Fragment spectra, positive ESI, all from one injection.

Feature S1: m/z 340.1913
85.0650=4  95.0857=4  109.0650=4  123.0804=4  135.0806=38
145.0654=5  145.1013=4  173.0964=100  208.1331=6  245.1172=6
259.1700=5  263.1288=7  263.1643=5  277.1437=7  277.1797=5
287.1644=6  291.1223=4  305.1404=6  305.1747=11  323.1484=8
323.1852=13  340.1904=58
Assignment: Likely formula C21H22O3 ([M+NH4]+, ion C21H26NO3+). Class: Benzene and substituted derivatives. RT = 7.9 min.
Annotated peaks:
  85.0650 = C5H9O+
  95.0857 = C7H11+
  109.0650 = C7H9O+
  135.0806 = C9H11O+
  145.0654 = C10H9O+
  145.1013 = C11H13+
  173.0964 = C12H13O+
  208.1331 = C12H18NO2+
  245.1172 = C15H17O3+
  259.1700 = C17H23O2+
  263.1643 = C16H23O3+
  287.1644 = C18H23O3+
  340.1904 = precursor
Possible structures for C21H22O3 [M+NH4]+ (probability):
  14% C#CCOc1ccc(C(C)(C)c2ccc(OCC3CO3)cc2)cc1
  86% other

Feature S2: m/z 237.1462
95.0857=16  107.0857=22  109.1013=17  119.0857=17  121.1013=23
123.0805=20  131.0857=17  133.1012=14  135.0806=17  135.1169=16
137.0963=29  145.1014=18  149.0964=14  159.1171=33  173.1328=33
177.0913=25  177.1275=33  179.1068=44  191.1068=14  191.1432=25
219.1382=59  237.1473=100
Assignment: Ion formula probably C12H22NaO3+. This spectrum alone may not be enough to confirm it. RT = 7.8 min.
Annotated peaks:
  95.0857 = C7H11+
  107.0857 = C8H11+
  109.1013 = C8H13+
  119.0857 = C9H11+
  131.0857 = C10H11+
  133.1012 = C10H13+
  135.0806 = C9H11O+
  135.1169 = C10H15+
  137.0963 = C9H13O+
  145.1014 = C11H13+
  149.0964 = C10H13O+
  159.1171 = C12H15+
  177.1275 = C12H17O+
  237.1473 = precursor

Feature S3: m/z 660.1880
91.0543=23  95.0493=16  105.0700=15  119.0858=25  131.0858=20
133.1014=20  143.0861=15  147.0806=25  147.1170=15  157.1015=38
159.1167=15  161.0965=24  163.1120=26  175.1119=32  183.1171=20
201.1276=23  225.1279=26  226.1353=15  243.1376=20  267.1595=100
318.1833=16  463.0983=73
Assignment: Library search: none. Tentative formulas, best first: C38H30NO10+ (100% of fragment height). By mass alone: 163.1120 C11H15O+, 159.1167 C12H15+, 157.1015 C12H13+, 147.1170 C11H15+, 143.0861 C11H11+, 133.1014 C10H13+, 131.0858 C10H11+, 119.0858 C9H11+, 105.0700 C8H9+, 95.0493 C6H7O+, 91.0543 C7H7+. Possible markers: 91.0543 (benzyl or tropylium). RT = 7.2 min

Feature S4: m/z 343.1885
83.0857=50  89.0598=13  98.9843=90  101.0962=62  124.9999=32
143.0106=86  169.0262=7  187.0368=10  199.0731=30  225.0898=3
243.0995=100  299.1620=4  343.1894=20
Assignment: Tentatively bis(2-butoxyethyl) 2-hydroxyethyl phosphate, CCCCOCCOP(=O)(OCCO)OCCOCCCC (C14H31O7P, [M+H]+). Class: Organic phosphoric acids and derivatives. RT = 8.1 min.
Annotated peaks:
  83.0857 = C6H11+
  89.0598 = C4H9O2+
  98.9843 = H4O4P+
  101.0962 = C6H13O+
  124.9999 = C2H6O4P+
  143.0106 = C2H8O5P+
  169.0262 = C4H10O5P+
  187.0368 = C4H12O6P+
  199.0731 = C6H16O5P+
  243.0995 = C8H20O6P+
  343.1894 = precursor
Possible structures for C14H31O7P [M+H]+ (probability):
  63% bis(2-butoxyethyl) 2-hydroxyethyl phosphate, CCCCOCCOP(=O)(OCCO)OCCOCCCC
  5% CCCCOCCOCCOP(=O)(O)OCCOCCCC (in silico)
  32% other

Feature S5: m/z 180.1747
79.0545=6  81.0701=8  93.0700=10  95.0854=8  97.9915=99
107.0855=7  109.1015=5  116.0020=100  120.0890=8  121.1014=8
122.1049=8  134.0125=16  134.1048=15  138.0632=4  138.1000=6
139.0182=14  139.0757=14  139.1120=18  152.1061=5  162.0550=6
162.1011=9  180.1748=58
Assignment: Composition C12H22N+; not identified further. This scan alone may not settle the call. Much of the strong signal is not assigned to this ion. RT = 7.4 min

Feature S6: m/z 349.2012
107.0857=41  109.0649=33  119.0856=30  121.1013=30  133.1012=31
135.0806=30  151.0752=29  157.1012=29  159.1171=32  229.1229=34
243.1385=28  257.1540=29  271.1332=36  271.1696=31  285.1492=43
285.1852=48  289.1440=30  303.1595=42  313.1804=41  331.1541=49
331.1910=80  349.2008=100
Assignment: Likely formula C20H28O5 ([M+H]+, ion C20H29O5+). RT = 7.7 min.
Annotated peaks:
  107.0857 = C8H11+
  109.0649 = C7H9O+
  119.0856 = C9H11+
  133.1012 = C10H13+
  135.0806 = C9H11O+
  151.0752 = C9H11O2+
  157.1012 = C12H13+
  159.1171 = C12H15+
  229.1229 = C15H17O2+
  243.1385 = C16H19O2+
  257.1540 = C17H21O2+
  271.1332 = C17H19O3+
  271.1696 = C18H23O2+
  285.1492 = C18H21O3+
  285.1852 = C19H25O2+
  289.1440 = C17H21O4+
  303.1595 = C18H23O4+
  313.1804 = C20H25O3+
  331.1910 = C20H27O4+
  349.2008 = precursor

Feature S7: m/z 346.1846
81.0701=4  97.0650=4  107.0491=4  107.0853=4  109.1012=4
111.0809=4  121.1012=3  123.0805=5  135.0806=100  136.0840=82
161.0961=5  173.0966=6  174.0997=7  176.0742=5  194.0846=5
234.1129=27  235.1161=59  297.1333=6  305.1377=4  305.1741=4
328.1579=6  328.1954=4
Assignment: Ion formula probably C19H25N2O4+. What was isolated is the M+1 isotope of that ion. RT = 8.2 min

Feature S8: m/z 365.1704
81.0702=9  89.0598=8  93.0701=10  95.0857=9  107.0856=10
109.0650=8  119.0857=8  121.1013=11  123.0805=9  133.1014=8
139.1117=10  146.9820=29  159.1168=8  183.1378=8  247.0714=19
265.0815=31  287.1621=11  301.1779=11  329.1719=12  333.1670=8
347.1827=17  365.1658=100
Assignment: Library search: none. Tentative formulas, best first: C14H31NaO7P+ (90% of fragment height). By mass alone: 159.1168 C12H15+, 139.1117 C9H15O+, 133.1014 C10H13+, 119.0857 C9H11+, 109.0650 C7H9O+, 107.0856 C8H11+, 95.0857 C7H11+, 93.0701 C7H9+, 89.0598 C4H9O2+, 81.0702 C6H9+. Possible markers: 89.0598 (polyethylene glycol unit). RT = 8.2 min

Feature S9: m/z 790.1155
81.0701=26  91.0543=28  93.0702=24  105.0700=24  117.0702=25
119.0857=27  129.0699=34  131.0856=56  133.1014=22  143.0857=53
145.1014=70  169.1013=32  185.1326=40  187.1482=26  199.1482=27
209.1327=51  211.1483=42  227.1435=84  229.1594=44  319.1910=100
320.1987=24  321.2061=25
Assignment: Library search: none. No formula scored well. By mass alone: 169.1013 C13H13+, 145.1014 C11H13+, 143.0857 C11H11+, 133.1014 C10H13+, 131.0856 C10H11+, 129.0699 C10H9+, 119.0857 C9H11+, 117.0702 C9H9+, 105.0700 C8H9+, 93.0702 C7H9+, 91.0543 C7H7+, 81.0701 C6H9+. Possible markers: 91.0543 (benzyl or tropylium). RT = 7.7 min

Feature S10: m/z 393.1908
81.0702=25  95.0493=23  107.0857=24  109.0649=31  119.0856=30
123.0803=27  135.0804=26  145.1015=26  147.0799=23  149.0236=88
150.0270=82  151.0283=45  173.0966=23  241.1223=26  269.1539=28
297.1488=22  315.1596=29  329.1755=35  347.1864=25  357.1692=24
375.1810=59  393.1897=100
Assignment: Likely formula C21H28O7 ([M+H]+, ion C21H29O7+). RT = 7.6 min.
Annotated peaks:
  81.0702 = C6H9+
  95.0493 = C6H7O+
  107.0857 = C8H11+
  109.0649 = C7H9O+
  119.0856 = C9H11+
  135.0804 = C9H11O+
  145.1015 = C11H13+
  147.0799 = C10H11O+
  149.0236 = C8H5O3+
  173.0966 = C12H13O+
  241.1223 = C16H17O2+
  269.1539 = C18H21O2+
  297.1488 = C19H21O3+
  315.1596 = C19H23O4+
  329.1755 = C20H25O4+
  347.1864 = C20H27O5+
  357.1692 = C21H25O5+
  375.1810 = C21H27O6+
  393.1897 = precursor
Possible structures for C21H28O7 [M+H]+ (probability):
  8% Picrasin G, COC1=C(C)C2(O)CC(=O)OC3CC4C(C)CC(O)C(=O)C4(C)C(C1=O)C32C
  4% COC1C(=O)C=C(C)C2CC3OC(=O)CC4C(C)C(O)C5(O)OCC34C5C21C
  3% Nothospondin, COC1=C(C)C2CC(=O)OC3CC4C(C)C(O)C(O)C(=O)C4(C)C(C1=O)C32C
  85% other

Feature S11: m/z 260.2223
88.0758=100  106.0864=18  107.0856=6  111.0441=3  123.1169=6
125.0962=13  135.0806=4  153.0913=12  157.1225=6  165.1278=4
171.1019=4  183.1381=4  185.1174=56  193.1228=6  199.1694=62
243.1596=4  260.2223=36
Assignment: Likely formula C14H29NO3 ([M+H]+, ion C14H30NO3+). Class: Fatty Acyls. RT = 7.9 min.
Annotated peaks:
  88.0758 = C4H10NO+
  106.0864 = C4H12NO2+
  107.0856 = C8H11+
  123.1169 = C9H15+
  125.0962 = C8H13O+
  157.1225 = C9H17O2+
  165.1278 = C11H17O+
  199.1694 = C12H23O2+
  260.2223 = precursor
Possible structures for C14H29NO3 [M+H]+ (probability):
  37% N,N-bis(2-hydroxyethyl)decanamide, CCCCCCCCCC(=O)N(CCO)CCO
  8% 2-(2-hydroxyethylamino)ethyl decanoate, CCCCCCCCCC(=O)OCCNCCO
  55% other

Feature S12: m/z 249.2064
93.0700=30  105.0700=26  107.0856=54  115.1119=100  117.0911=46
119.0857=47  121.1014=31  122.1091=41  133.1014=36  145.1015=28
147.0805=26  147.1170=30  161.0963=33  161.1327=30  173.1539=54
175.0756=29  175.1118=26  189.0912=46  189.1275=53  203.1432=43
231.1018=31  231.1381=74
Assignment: Likely formula C13H28O4 ([M+H]+, ion C13H29O4+). RT = 8.0 min

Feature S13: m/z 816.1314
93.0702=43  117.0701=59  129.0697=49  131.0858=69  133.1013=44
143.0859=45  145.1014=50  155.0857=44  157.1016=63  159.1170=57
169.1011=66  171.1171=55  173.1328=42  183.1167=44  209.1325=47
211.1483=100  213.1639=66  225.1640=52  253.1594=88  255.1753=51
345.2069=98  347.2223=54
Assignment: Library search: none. No formula scored well. By mass alone: 173.1328 C13H17+, 171.1171 C13H15+, 169.1011 C13H13+, 159.1170 C12H15+, 157.1016 C12H13+, 155.0857 C12H11+, 145.1014 C11H13+, 143.0859 C11H11+, 133.1013 C10H13+, 131.0858 C10H11+, 129.0697 C10H9+, 117.0701 C9H9+, 93.0702 C7H9+. RT = 8.2 min

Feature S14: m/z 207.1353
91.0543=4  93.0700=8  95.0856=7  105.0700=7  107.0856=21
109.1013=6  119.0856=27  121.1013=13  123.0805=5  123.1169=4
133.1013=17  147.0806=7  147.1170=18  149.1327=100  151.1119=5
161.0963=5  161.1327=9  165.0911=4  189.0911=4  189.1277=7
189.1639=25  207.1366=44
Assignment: Likely formula C11H20O2 ([M+Na]+, ion C11H20NaO2+). This ion alone may not settle the call. RT = 7.3 min.
Annotated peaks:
  93.0700 = C7H9+
  95.0856 = C7H11+
  105.0700 = C8H9+
  107.0856 = C8H11+
  109.1013 = C8H13+
  119.0856 = C9H11+
  123.1169 = C9H15+
  133.1013 = C10H13+
  147.1170 = C11H15+
  149.1327 = C11H17+
  151.1119 = C10H15O+
  207.1366 = precursor

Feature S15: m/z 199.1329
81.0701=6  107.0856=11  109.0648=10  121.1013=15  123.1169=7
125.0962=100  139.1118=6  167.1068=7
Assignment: Likely formula C11H18O3 ([M+H]+, ion C11H19O3+). This scan alone may not settle the call. RT = 7.9 min.
Annotated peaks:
  81.0701 = C6H9+
  107.0856 = C8H11+
  109.0648 = C7H9O+
  123.1169 = C9H15+
  125.0962 = C8H13O+
  139.1118 = C9H15O+
  167.1068 = C10H15O2+

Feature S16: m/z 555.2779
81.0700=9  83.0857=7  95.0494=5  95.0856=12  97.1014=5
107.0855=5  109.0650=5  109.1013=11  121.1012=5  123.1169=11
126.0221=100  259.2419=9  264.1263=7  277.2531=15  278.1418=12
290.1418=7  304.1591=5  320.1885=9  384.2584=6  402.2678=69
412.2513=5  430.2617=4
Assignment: Likely formula C24H46N2O8S2 ([M+H]+, ion C24H47N2O8S2+). RT = 7.3 min.
Annotated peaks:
  81.0700 = C6H9+
  83.0857 = C6H11+
  95.0494 = C6H7O+
  95.0856 = C7H11+
  97.1014 = C7H13+
  107.0855 = C8H11+
  109.0650 = C7H9O+
  109.1013 = C8H13+
  123.1169 = C9H15+
  126.0221 = C2H8NO3S+
  259.2419 = C19H31+
  264.1263 = C11H22NO4S+
  277.2531 = C19H33O+
  320.1885 = C15H30NO4S+
  402.2678 = C21H40NO4S+
  412.2513 = C22H38NO4S+
  430.2617 = C22H40NO5S+

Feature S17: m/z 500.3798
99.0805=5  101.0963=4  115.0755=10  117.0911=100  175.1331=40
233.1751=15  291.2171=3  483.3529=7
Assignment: Likely PPG (8), CC(O)COC(C)COC(C)COC(C)COC(C)COC(C)COC(C)COC(C)CO (C24H50O9, [M+NH4]+). Class: Organooxygen compounds. RT = 7.7 min.
Annotated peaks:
  99.0805 = C6H11O+
  101.0963 = C6H13O+
  115.0755 = C6H11O2+
  117.0911 = C6H13O2+
  175.1331 = C9H19O3+
  233.1751 = C12H25O4+
  483.3529 = C24H51O9+
Possible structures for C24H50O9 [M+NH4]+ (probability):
  77% PPG (8), CC(O)COC(C)COC(C)COC(C)COC(C)COC(C)COC(C)COC(C)CO
  5% OCCCOCCCOCCCOCCCOCCCOCCCOCCCOCCCO
  4% CC(O)COC(C)COC(C)COC(C)COCC(C)OCC(C)OCC(C)OCC(C)O
  14% other

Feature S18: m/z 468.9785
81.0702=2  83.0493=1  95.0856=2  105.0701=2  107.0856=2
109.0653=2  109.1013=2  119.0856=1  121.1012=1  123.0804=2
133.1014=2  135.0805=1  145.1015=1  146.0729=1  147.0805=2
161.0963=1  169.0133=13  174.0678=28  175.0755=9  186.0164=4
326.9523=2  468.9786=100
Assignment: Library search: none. No formula scored well. By mass alone: 145.1015 C11H13+, 135.0805 C9H11O+, 133.1014 C10H13+, 109.1013 C8H13+, 109.0653 C7H9O+, 107.0856 C8H11+, 105.0701 C8H9+, 95.0856 C7H11+, 81.0702 C6H9+. RT = 8.2 min

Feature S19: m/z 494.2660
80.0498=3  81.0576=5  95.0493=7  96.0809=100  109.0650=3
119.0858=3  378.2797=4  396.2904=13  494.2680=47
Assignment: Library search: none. Tentative formulas, best first: C26H41NO6P+ (96% of fragment height); C28H36N3O5+ (88% of fragment height). The first would be C26H40NO6P as [M+H]+. Assuming C26H41NO6P+: peaks explained: 396.2904 C26H38NO2+, 96.0809 C6H10N+, 95.0493 C6H7O+. RT = 7.7 min

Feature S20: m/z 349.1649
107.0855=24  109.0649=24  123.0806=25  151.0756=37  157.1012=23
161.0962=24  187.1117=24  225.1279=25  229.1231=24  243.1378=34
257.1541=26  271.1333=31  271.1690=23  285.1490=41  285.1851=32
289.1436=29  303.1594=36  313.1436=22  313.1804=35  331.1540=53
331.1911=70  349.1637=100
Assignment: Likely formula C19H24O6 ([M+H]+, ion C19H25O6+). RT = 7.3 min.
Annotated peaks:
  107.0855 = C8H11+
  109.0649 = C7H9O+
  151.0756 = C9H11O2+
  157.1012 = C12H13+
  161.0962 = C11H13O+
  187.1117 = C13H15O+
  225.1279 = C16H17O+
  229.1231 = C15H17O2+
  243.1378 = C16H19O2+
  257.1541 = C17H21O2+
  271.1333 = C17H19O3+
  271.1690 = C18H23O2+
  285.1490 = C18H21O3+
  289.1436 = C17H21O4+
  303.1594 = C18H23O4+
  313.1436 = C19H21O4+
  331.1540 = C19H23O5+
  349.1637 = precursor

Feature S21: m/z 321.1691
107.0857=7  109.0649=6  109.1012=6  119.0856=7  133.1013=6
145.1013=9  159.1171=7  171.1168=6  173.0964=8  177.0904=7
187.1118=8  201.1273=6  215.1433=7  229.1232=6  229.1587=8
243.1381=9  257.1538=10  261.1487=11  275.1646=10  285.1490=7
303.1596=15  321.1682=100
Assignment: Likely formula C18H24O5 ([M+H]+, ion C18H25O5+). RT = 7.9 min.
Annotated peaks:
  107.0857 = C8H11+
  109.0649 = C7H9O+
  109.1012 = C8H13+
  119.0856 = C9H11+
  133.1013 = C10H13+
  145.1013 = C11H13+
  159.1171 = C12H15+
  171.1168 = C13H15+
  173.0964 = C12H13O+
  177.0904 = C11H13O2+
  187.1118 = C13H15O+
  201.1273 = C14H17O+
  215.1433 = C15H19O+
  229.1232 = C15H17O2+
  229.1587 = C16H21O+
  243.1381 = C16H19O2+
  257.1538 = C17H21O2+
  261.1487 = C16H21O3+
  275.1646 = C17H23O3+
  285.1490 = C18H21O3+
  303.1596 = C18H23O4+
  321.1682 = precursor

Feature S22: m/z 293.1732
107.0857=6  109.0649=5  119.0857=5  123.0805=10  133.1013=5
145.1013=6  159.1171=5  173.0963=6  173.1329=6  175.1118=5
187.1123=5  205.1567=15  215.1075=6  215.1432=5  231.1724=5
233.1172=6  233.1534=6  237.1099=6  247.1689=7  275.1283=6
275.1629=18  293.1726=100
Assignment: Likely formula C15H26O4 ([M+Na]+, ion C15H26NaO4+). RT = 7.7 min.
Annotated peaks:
  107.0857 = C8H11+
  109.0649 = C7H9O+
  119.0857 = C9H11+
  133.1013 = C10H13+
  145.1013 = C11H13+
  159.1171 = C12H15+
  173.0963 = C12H13O+
  173.1329 = C13H17+
  175.1118 = C12H15O+
  187.1123 = C13H15O+
  205.1567 = C12H22NaO+
  215.1432 = C15H19O+
  231.1724 = C14H24NaO+
  233.1534 = C15H21O2+
  237.1099 = C11H18NaO4+
  275.1629 = C15H24NaO3+
  293.1726 = precursor

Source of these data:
Source given for the study: environmental samples
Acquired on: Q Exactive
Material: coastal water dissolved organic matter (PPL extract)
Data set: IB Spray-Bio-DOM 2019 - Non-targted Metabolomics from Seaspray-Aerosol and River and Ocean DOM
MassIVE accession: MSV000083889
